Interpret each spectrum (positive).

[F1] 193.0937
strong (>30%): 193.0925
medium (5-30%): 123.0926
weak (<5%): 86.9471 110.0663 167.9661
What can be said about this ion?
The ion is C8H14N2NaO2+. Another ion of the same compound would help confirm this. tR 1.3 min.

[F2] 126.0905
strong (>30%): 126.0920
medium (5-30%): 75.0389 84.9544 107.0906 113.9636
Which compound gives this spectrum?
Ion formula probably C7H12NO+. Possibly formed in the source. tR 1.3 min.

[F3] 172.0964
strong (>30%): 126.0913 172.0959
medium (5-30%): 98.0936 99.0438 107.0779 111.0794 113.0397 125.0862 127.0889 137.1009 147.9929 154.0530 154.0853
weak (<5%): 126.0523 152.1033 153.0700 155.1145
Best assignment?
C8H14NO3+; most likely C8H13NO3 as [M+H]+. No structure assigned. A better scan would help confirm this. Estimated probability 0.87. tR 2.1 min.
Peaks: m/z 99.0438 C5H7O2+ loss of C3H7NO | m/z 111.0794 C7H11O+ loss of CH3NO2 | m/z 126.0913 C7H12NO+ loss of CH2O2 | m/z 154.0853 C8H12NO2+ loss of H2O | m/z 172.0959 C8H14NO3+ (precursor)

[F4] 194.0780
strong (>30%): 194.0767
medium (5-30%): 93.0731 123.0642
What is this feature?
Ion formula probably C8H13NNaO3+. Another ion of the same compound would help confirm this. tR 2.1 min.

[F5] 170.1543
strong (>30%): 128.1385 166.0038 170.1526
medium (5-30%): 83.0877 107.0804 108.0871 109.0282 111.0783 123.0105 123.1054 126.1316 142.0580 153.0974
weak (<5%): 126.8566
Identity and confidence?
Ion formula probably C10H20NO+. Possibly formed in the source. tR 2.4 min.

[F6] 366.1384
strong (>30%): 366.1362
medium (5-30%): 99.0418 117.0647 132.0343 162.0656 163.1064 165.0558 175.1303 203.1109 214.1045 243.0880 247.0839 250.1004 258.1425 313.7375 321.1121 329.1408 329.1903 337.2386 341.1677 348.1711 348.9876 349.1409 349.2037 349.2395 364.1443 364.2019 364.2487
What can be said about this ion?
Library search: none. Formula: undetermined. Low-mass fragments fit 163.1064 C6H15N2O3+, 117.0647 C4H9N2O2+. tR 3.6 min.

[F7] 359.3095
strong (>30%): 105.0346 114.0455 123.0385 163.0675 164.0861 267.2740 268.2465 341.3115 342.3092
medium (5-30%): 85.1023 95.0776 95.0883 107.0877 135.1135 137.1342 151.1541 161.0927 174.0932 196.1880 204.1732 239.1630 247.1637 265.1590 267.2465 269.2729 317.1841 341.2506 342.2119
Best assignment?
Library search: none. Formula: undetermined. Neutral losses: C3H9NO2 to 268.2465. Low-mass fragments fit 137.1342 C10H17+, 85.1023 C6H13+. tR 7.8 min.

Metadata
Source: Homo sapiens
MS platform: maXis
Sample metadata: extract: 80% methanol; clinical group: deceased; treatment: decomposition of donor body outdoors; method: reverse phase C18, positive ESI, maXis II; material: skin swab
Study: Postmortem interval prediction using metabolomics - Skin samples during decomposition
